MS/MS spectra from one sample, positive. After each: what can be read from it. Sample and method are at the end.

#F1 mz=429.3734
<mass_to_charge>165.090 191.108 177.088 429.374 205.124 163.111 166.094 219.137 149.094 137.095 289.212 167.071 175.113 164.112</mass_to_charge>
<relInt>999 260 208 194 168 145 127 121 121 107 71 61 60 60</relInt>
<assignment>"C10H13O2+" "" "" "C29H49O2+ precursor" "" "C11H15O+" "" "C14H19O2+" "" "C9H13O+" "C19H29O2+" "" "" ""</assignment>
ID: Composition C29H49O2+; not identified further. Likely class: Prenol lipids. A better scan would help confirm this. Retention time: 10.1 min.
Ranked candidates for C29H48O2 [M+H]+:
  0.30 C=C(C)CCCC(C)CCCC(C)CCCC1(C)CCc2c(C)c(O)c(C)c(C)c2O1
  0.03 C=C(C)C(CCC(C)CCCC(C)C)CCC1(C)CCc2c(C)c(O)c(C)c(C)c2O1
  0.67 none of these

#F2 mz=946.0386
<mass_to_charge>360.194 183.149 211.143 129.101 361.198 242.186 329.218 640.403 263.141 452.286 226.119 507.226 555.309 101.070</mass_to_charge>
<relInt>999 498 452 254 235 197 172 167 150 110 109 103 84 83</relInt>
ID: Small ions: 101.070 C4H9N2O+. Retention time: 5.0 min.

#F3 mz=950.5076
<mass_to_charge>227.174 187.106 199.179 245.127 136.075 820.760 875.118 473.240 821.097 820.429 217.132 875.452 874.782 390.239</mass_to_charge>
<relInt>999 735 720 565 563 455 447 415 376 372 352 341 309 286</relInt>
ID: Not annotated. Retention time: 5.1 min.

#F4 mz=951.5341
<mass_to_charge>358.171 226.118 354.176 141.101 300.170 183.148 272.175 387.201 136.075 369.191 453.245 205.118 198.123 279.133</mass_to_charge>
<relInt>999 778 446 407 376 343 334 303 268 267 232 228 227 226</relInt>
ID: Small ions: 136.075 C8H10NO+. Commonly read as 136.075 (tyrosine immonium), though other structures fit. Retention time: 4.5 min.

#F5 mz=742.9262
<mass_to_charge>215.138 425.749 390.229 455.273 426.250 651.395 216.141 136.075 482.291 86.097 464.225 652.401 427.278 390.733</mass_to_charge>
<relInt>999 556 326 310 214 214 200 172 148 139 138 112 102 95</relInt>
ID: Small ions: 86.097 C5H12N+. Retention time: 4.4 min.

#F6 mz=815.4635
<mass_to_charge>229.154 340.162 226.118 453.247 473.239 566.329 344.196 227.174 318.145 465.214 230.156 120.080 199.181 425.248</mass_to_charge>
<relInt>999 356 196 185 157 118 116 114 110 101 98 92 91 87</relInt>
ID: Small ions: 120.080 C8H10N+. Retention time: 5.3 min.

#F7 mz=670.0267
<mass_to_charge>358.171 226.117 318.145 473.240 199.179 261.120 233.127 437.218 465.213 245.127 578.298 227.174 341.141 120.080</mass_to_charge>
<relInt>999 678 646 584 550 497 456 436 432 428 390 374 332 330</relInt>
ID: Small ions: 120.080 C8H10N+. Commonly read as 120.080 (phenylalanine immonium), though other structures fit. Retention time: 4.7 min.

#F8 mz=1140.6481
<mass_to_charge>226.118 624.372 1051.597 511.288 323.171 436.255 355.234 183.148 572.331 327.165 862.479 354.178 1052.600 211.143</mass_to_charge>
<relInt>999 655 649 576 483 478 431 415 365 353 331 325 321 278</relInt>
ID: No confident match or formula. Retention time: 4.8 min.

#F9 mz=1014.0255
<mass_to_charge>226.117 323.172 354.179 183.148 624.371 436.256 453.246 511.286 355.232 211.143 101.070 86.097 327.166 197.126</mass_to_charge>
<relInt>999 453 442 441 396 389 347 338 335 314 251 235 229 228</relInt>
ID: Small ions: 101.070 C4H9N2O+, 86.097 C5H12N+. Commonly read as 86.097 (leucine or isoleucine immonium), though other structures fit. Retention time: 4.9 min.

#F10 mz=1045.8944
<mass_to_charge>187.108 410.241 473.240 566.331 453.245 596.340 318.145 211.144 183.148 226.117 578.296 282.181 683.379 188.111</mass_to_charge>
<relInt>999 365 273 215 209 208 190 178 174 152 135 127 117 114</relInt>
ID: No annotation. Retention time: 5.2 min.

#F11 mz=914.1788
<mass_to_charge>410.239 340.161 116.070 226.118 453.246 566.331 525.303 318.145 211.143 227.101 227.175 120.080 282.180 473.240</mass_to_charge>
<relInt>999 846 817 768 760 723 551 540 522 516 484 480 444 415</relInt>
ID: Small ions: 120.080 C8H10N+, 116.070 C5H10NO2+. Commonly read as 120.080 (phenylalanine immonium), though other structures fit. Retention time: 5.1 min.

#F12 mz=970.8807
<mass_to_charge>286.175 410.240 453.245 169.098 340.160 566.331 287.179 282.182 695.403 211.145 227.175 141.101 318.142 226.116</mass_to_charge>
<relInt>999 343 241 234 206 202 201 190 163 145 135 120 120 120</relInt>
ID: Tentative composition C62H116NO6+. Retention time: 5.2 min.

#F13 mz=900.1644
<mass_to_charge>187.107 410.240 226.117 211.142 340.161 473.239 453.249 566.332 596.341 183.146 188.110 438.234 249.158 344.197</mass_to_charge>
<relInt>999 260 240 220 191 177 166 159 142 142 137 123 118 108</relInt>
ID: Unknown. Retention time: 5.0 min.

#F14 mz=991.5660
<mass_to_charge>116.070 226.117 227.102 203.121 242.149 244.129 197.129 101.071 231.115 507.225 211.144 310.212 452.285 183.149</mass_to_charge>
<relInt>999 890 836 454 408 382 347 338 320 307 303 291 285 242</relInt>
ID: Small ions: 116.070 C5H10NO2+, 101.071 C4H9N2O+. Retention time: 4.9 min.

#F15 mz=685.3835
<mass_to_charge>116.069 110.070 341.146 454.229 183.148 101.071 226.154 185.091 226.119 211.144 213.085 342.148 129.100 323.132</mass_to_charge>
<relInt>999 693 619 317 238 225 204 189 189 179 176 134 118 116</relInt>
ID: Small ions: 116.069 C5H10NO2+, 101.071 C4H9N2O+. Retention time: 4.4 min.

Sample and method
Source: Homo sapiens
MS platform: maXis
Study design: Human breast milk from mothers of late preterm infants was profiled by untargeted metabolomics.
Preparation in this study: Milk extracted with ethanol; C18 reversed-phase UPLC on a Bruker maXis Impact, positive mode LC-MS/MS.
Material: breast milk
Extract: ethanol
Method: C18 RP-UPLC, positive mode, Bruker maXis Impact
Clinical group: healthy
